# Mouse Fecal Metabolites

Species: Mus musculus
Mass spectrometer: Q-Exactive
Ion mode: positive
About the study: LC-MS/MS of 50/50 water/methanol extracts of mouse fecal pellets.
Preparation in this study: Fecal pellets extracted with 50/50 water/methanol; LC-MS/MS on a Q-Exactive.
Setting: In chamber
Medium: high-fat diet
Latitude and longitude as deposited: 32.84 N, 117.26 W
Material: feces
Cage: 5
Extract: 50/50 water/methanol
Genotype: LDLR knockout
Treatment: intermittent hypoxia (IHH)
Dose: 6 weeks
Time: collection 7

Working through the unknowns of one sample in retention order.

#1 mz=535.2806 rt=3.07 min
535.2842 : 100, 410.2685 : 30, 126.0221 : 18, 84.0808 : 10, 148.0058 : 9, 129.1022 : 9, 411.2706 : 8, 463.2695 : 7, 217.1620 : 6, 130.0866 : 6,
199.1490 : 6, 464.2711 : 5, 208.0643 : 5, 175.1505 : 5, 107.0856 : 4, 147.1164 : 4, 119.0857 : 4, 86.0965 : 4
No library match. No formula scored well. Low-mass fragments fit 147.1164 C11H15+, 119.0857 C9H11+, 107.0856 C8H11+, 86.0965 C5H12N+, 84.0808 C5H10N+.

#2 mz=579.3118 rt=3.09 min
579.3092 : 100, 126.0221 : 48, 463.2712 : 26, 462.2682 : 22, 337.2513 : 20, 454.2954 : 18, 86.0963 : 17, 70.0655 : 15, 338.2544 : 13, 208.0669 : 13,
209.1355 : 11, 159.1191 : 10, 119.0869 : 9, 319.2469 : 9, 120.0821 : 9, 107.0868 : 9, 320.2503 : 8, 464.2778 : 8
Tentative composition C30H47N2O7S+. Confidence 0.59.
Peaks:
  70.0655 C4H8N+
  86.0963 C5H12N+
  126.0221 C2H8NO3S+
  159.1191 C9H19S+
  208.0669 C10H12N2OS+•
  209.1355 C13H21S+
  338.2544 C16H36NO6+
  462.2682 C26H40NO4S+
  464.2778 C29H38NO4+
  579.3092 precursor

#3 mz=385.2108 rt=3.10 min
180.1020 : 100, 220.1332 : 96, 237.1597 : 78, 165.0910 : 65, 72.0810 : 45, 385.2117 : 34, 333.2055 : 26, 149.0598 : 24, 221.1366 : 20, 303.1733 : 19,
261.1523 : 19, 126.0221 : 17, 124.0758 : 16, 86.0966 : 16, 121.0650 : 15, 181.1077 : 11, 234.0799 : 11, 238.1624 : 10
Tentative composition C22H29N2O4+. Confidence 0.78.
Peaks:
  72.0810 C4H10N+
  86.0966 C5H12N+
  121.0650 C8H9O+
  124.0758 C7H10NO+
  149.0598 C9H9O2+
  165.0910 C10H13O2+
  180.1020 C10H14NO2+
  220.1332 C13H18NO2+
  237.1597 C13H21N2O2+
  261.1523 C19H19N+•
  385.2117 precursor

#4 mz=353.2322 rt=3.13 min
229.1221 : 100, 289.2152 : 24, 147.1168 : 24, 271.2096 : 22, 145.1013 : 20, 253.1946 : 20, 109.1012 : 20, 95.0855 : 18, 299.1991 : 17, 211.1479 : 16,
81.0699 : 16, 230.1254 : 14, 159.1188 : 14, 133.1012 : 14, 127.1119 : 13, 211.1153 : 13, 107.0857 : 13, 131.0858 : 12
Likely formula C20H32O5 ([M+H]+, ion C20H33O5+). Confidence 0.95.
Peaks:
  81.0699 C6H9+
  95.0855 C7H11+
  107.0857 C8H11+
  109.1012 C8H13+
  127.1119 C8H15O+
  131.0858 C10H11+
  133.1012 C10H13+
  145.1013 C11H13+
  147.1168 C11H15+
  253.1946 C19H25+
  289.2152 C19H29O2+ loss of CH2O2 + H2O
  299.1991 C20H27O2+ loss of 3 H2O

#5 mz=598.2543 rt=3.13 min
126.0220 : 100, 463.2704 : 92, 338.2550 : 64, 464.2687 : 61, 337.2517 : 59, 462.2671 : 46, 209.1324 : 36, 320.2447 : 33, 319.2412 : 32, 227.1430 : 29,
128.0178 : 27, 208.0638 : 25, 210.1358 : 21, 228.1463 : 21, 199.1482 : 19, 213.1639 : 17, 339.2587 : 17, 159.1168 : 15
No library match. No formula scored well. Low-mass fragments fit 159.1168 C12H15+.

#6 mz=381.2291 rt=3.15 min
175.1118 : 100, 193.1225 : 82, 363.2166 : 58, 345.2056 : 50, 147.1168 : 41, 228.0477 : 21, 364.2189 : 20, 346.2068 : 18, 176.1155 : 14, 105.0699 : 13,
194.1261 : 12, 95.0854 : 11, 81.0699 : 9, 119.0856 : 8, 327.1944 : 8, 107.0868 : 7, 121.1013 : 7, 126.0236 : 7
Likely formula C21H32O6 ([M+H]+, ion C21H33O6+). Confidence 0.75.
Peaks:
  81.0699 C6H9+
  95.0854 C7H11+
  105.0699 C8H9+
  119.0856 C9H11+
  121.1013 C9H13+
  147.1168 C11H15+
  175.1118 C12H15O+
  193.1225 C12H17O2+
  327.1944 C21H27O3+ loss of 3 H2O
  345.2056 C21H29O4+ loss of 2 H2O
  363.2166 C21H31O5+ loss of H2O

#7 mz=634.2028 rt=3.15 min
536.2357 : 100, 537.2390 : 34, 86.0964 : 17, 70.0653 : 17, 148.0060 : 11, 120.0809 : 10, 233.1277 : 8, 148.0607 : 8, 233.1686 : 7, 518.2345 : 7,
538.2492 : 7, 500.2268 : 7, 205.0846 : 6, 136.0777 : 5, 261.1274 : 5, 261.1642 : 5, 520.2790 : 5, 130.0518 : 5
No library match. No formula scored well. Low-mass fragments fit 120.0809 C8H10N+, 86.0964 C5H12N+, 70.0653 C4H8N+.

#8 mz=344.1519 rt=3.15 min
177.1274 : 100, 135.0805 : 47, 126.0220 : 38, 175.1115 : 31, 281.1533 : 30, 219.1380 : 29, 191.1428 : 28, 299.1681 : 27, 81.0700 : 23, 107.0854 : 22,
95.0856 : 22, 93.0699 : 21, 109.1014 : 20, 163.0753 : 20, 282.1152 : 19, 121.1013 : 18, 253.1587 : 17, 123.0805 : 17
Likely formula C16H25NO5S ([M+H]+, ion C16H26NO5S+). A better scan would help confirm this. Confidence 0.76.
Peaks:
  81.0700 C6H9+
  93.0699 C7H9+
  95.0856 C7H11+
  107.0854 C8H11+
  109.1014 C8H13+
  121.1013 C9H13+
  123.0805 C8H11O+
  126.0220 C2H8NO3S+
  135.0805 C9H11O+
  163.0753 C10H11O2+
  175.1115 C12H15O+
  177.1274 C12H17O+
  191.1428 C13H19O+
  219.1380 C14H19O2+
  282.1152 C14H20NO3S+ loss of C2H6O2

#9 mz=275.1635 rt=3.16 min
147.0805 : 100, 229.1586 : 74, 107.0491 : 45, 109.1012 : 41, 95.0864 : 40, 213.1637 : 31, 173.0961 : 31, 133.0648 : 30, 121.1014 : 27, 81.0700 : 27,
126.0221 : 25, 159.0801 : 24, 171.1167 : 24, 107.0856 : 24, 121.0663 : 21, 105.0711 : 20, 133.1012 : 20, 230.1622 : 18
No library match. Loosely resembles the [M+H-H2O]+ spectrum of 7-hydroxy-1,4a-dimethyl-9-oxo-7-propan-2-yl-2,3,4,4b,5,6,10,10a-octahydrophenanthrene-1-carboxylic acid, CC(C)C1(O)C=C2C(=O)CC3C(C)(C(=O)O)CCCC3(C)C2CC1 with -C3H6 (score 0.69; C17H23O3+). Tentative formulas, best first: C17H23O3+ (score 0.89, explains 83%). Assuming C17H23O3+: assigned ions: 229.1586 C16H21O+, 213.1637 C16H21+, 173.0961 C12H13O+, 171.1167 C13H15+, 159.0801 C11H11O+, 147.0805 C10H11O+, 133.1012 C10H13+, 133.0648 C9H9O+, 121.1014 C9H13+, 109.1012 C8H13+, 107.0856 C8H11+, 107.0491 C7H7O+, 95.0864 C7H11+, 81.0700 C6H9+. Mass differences fit CH2O2 to 229.1586.

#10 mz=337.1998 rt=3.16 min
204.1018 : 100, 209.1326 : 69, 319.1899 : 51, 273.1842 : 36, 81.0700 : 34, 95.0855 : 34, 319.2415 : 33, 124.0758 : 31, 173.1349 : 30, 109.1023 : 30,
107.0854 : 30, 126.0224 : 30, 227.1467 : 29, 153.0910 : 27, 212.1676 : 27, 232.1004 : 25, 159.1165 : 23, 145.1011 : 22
Tentative composition C19H29O5+. A better scan would help confirm this.

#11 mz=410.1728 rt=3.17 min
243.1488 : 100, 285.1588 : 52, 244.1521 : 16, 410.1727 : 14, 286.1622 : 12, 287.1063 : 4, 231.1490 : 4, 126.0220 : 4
Tentative composition C19H28N3O5S+. Confidence 0.58.
Peaks:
  126.0220 C2H8NO3S+
  231.1490 C14H19N2O+
  243.1488 C15H19N2O+
  285.1588 C17H21N2O2+
  287.1063 C12H19N2O4S+
  410.1727 precursor

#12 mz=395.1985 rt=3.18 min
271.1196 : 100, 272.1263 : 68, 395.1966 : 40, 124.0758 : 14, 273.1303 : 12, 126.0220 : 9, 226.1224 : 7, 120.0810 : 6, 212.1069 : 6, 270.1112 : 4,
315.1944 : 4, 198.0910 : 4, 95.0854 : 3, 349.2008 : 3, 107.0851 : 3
Tentative composition C23H27N2O4+. Confidence 0.81.
Peaks:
  120.0810 C8H10N+
  124.0758 C7H10NO+
  212.1069 C14H14NO+
  226.1224 C15H16NO+
  271.1196 C16H17NO3+•
  272.1263 C16H18NO3+
  395.1966 precursor

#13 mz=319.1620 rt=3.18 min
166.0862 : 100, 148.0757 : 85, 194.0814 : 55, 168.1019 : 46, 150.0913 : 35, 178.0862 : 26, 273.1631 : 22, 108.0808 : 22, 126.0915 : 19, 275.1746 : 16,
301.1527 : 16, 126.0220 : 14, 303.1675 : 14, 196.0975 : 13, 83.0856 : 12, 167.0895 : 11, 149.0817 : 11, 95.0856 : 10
Likely formula C17H22N2O4 ([M+H]+, ion C17H23N2O4+). Confidence 0.80.
Peaks:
  83.0856 C6H11+
  95.0856 C7H11+
  108.0808 C7H10N+
  126.0915 C7H12NO+
  148.0757 C9H10NO+
  150.0913 C9H12NO+
  166.0862 C9H12NO2+
  168.1019 C9H14NO2+
  178.0862 C10H12NO2+
  194.0814 C10H12NO3+
  196.0975 C10H14NO3+
  275.1746 C16H23N2O2+ loss of CO2
  301.1527 C17H21N2O3+ loss of H2O

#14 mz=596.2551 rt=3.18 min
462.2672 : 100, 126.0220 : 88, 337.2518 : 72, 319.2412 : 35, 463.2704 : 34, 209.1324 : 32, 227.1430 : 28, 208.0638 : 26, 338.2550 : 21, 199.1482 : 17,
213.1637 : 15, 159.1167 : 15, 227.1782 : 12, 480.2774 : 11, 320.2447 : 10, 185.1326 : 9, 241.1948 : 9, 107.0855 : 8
Tentatively 3-Sulfocholyltaurine, CC(CCC(=O)NCCS(=O)(=O)O)C1CCC2C3C(O)CC4CC(OS(=O)(=O)O)CCC4(C)C3CC(O)C12C or a related isomer (C26H45NO10S2, [M+H]+). Class: Steroids and steroid derivatives. Confidence 0.52.
Peaks:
  107.0855 C8H11+
  126.0220 C2H8NO3S+
  159.1167 C12H15+
  185.1326 C14H17+
  199.1482 C15H19+
  208.0638 C7H14NO4S+
  209.1324 C16H17+
  213.1637 C16H21+
  227.1430 C16H19O+
  227.1782 C17H23+
  241.1948 C18H25+
  319.2412 C24H31+
  337.2518 C24H33O+
  462.2672 C22H40NO9+
  480.2774 C22H42NO10+
Candidates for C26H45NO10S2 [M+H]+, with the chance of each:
  3-Sulfocholyltaurine, CC(CCC(=O)NCCS(=O)(=O)O)C1CCC2C3C(O)CC4CC(OS(=O)(=O)O)CCC4(C)C3CC(O)C12C: 40%
  CC(CCC(=O)NCCS(=O)(=O)O)C1CCC2C3C(OS(=O)(=O)O)CC4CC(O)CCC4(C)C3CC(O)C12C: 13%
  CC(CCC(=O)NCCS(=O)(=O)O)C1CCC2C3C(OS(=O)(=O)O)C(O)C4CC(O)CCC4(C)C3CCC12C: 6%
  none of these: 41%

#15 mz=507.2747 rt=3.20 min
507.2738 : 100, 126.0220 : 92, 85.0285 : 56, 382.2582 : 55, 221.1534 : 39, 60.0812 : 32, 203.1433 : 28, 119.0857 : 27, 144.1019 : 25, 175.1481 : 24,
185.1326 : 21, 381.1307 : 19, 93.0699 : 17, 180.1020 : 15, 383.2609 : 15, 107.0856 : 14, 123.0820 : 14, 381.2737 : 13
Likely formula C23H42N2O8S ([M+H]+, ion C23H43N2O8S+). Confidence 0.77.
Peaks:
  60.0812 C3H10N+
  85.0285 C4H5O2+
  93.0699 C7H9+
  107.0856 C8H11+
  119.0857 C9H11+
  126.0220 C2H8NO3S+
  144.1019 C7H14NO2+
  175.1481 C13H19+
  180.1020 C10H14NO2+
  185.1326 C14H17+
  203.1433 C14H19O+
  221.1534 C14H21O2+
  381.1307 C14H25N2O8S+
  381.2737 C21H37N2O4+
  382.2582 C21H36NO5+
  507.2738 precursor
Candidates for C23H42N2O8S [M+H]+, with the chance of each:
  C[N+](C)(C)CC(CC(=O)[O-])OC(=O)CCCCCCCC=CCCCC(=O)NCCS(=O)(=O)O (in silico): 11%
  none of these: 89%

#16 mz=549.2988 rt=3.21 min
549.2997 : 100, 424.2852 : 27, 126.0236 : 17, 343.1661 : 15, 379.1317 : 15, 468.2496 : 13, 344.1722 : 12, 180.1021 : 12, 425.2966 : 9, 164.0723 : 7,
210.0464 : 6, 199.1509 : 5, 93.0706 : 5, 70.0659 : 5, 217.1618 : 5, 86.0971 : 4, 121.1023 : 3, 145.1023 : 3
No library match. No formula scored well. Low-mass fragments fit 145.1023 C11H13+, 121.1023 C9H13+, 93.0706 C7H9+, 86.0971 C5H12N+, 70.0659 C4H8N+.

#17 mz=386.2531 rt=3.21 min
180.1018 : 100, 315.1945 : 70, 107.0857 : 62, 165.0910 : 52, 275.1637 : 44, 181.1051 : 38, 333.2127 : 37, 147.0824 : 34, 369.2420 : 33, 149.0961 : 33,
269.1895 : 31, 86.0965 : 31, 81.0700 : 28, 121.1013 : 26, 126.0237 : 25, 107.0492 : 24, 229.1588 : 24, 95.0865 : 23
Tentative composition C20H36NO6+. Confidence 0.76.
Peaks:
  81.0700 C6H9+
  95.0865 C7H11+
  107.0492 C7H7O+
  107.0857 C8H11+
  121.1013 C9H13+
  149.0961 C10H13O+
  165.0910 C10H13O2+
  180.1018 C10H14NO2+
  269.1895 C19H25O+
  275.1637 C17H23O3+
  315.1945 C20H27O3+ loss of H9NO3

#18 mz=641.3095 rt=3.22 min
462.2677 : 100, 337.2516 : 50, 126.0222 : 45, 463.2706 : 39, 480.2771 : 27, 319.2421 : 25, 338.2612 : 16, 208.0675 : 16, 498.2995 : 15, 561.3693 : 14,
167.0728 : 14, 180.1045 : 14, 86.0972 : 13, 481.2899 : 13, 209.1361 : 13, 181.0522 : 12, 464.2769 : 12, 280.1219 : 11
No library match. No formula scored well. Low-mass fragments fit 86.0972 C5H12N+.

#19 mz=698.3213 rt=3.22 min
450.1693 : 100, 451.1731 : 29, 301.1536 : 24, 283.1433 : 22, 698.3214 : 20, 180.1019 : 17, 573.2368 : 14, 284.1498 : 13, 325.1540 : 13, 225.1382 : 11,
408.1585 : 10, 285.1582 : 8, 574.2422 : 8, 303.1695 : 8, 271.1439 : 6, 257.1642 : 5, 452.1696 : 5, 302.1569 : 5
Likely formula C35H47N5O8S ([M+H]+, ion C35H48N5O8S+). Class: Tetrapyrroles and derivatives. Confidence 0.85.
Peaks:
  180.1019 C10H14NO2+
  257.1642 C16H21N2O+
  303.1695 C17H23N2O3+
  408.1585 C19H26N3O5S+
  452.1696 C25H26NO7+
  573.2368 C28H37N4O7S+
  574.2422 C33H36NO8+
  698.3214 precursor

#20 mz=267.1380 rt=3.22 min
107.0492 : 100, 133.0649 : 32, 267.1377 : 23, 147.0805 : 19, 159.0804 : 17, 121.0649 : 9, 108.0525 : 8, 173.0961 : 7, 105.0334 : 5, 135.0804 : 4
Likely formula C18H18O2 ([M+H]+, ion C18H19O2+). Confidence 0.78.
Peaks:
  105.0334 C7H5O+
  107.0492 C7H7O+
  121.0649 C8H9O+
  133.0649 C9H9O+
  147.0805 C10H11O+
  159.0804 C11H11O+
  173.0961 C12H13O+ loss of C6H6O
  267.1377 precursor
Candidates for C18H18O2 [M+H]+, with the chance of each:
  4b,5,6,10b,11,12-hexahydrochrysene-2,8-diol, Oc1ccc2c(c1)CCC1c3ccc(O)cc3CCC21: 8%
  Oc1ccc2c(c1)CCC1(C2)Cc2ccc(O)cc2C1: 5%
  Oc1ccc2c(c1)CC1(CC2)Cc2ccc(O)cc2C1: 4%
  none of these: 83%

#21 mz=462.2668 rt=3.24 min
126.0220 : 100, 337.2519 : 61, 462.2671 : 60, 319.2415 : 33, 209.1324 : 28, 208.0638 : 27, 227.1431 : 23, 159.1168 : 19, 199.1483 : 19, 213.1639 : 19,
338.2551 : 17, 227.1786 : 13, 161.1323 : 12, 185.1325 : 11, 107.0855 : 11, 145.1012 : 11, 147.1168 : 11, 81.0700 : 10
Tentative composition C26H40NO4S+. Confidence 0.64.
Peaks:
  81.0700 C6H9+
  107.0855 C8H11+
  126.0220 C2H8NO3S+
  145.1012 C11H13+
  147.1168 C11H15+
  159.1168 C12H15+
  161.1323 C12H17+
  185.1325 C14H17+
  199.1483 C15H19+
  208.0638 C7H14NO4S+
  209.1324 C16H17+
  213.1639 C16H21+
  227.1431 C16H19O+
  227.1786 C17H23+
  319.2415 C24H31+
  337.2519 C24H33O+
  462.2671 precursor

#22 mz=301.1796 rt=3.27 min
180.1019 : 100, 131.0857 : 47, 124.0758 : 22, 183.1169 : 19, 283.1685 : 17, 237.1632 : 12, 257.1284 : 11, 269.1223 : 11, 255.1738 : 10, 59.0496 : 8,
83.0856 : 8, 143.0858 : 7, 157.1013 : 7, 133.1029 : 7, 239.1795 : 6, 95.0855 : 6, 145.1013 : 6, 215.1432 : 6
The ion is C19H25O3+. Some main peaks are unassigned, so the spectrum may be mixed.

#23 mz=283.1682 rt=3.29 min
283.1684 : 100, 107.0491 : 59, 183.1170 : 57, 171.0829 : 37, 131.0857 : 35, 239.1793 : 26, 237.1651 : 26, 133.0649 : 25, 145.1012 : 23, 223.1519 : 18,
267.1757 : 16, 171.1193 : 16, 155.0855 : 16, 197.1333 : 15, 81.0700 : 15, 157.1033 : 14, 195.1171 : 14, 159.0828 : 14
Tentative composition C19H23O2+. Confidence 0.81.
Peaks:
  81.0700 C6H9+
  107.0491 C7H7O+
  131.0857 C10H11+
  133.0649 C9H9O+
  145.1012 C11H13+
  155.0855 C12H11+
  183.1170 C14H15+
  195.1171 C15H15+ loss of C4H8O2
  197.1333 C15H17+ loss of C4H6O2
  237.1651 C18H21+ loss of CH2O2
  239.1793 C18H23+ loss of CO2
  283.1684 precursor

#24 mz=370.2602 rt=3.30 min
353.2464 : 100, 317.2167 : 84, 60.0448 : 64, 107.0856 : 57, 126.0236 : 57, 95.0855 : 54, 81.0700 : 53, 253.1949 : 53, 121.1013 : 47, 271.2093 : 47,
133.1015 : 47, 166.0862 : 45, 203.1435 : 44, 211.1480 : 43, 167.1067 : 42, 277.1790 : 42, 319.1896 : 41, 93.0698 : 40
The ion is C20H36NO5+. A better scan would help confirm this. Confidence 0.95.
Peaks:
  81.0700 C6H9+
  93.0698 C7H9+
  95.0855 C7H11+
  107.0856 C8H11+
  121.1013 C9H13+
  133.1015 C10H13+
  166.0862 C9H12NO2+
  167.1067 C10H15O2+
  203.1435 C14H19O+
  253.1949 C19H25+
  277.1790 C17H25O3+ loss of C3H11NO2

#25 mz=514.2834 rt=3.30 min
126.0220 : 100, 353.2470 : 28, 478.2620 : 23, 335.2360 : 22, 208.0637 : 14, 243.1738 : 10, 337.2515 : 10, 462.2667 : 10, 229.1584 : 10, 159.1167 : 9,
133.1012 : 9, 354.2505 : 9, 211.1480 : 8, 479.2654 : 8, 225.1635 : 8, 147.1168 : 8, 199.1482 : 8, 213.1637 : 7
Likely formula C26H43NO7S ([M+H]+, ion C26H44NO7S+). Class: Steroids and steroid derivatives. Confidence 0.89.
Peaks:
  126.0220 C2H8NO3S+
  133.1012 C10H13+
  147.1168 C11H15+
  159.1167 C12H15+
  199.1482 C15H19+
  208.0637 C7H14NO4S+
  211.1480 C16H19+
  213.1637 C16H21+
  225.1635 C17H21+
  229.1584 C16H21O+
  243.1738 C17H23O+
  335.2360 C24H31O+
  337.2515 C24H33O+
  353.2470 C24H33O2+
  478.2620 C26H40NO5S+ loss of 2 H2O
Candidates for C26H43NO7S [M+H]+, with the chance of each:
  7-oxo-taurodeoxycholate, CC(CCC(=O)NCCS(=O)(=O)O)C1CCC2C3C(=O)CC4CC(O)CCC4(C)C3CC(O)C12C: 54%
  none of these: 46%
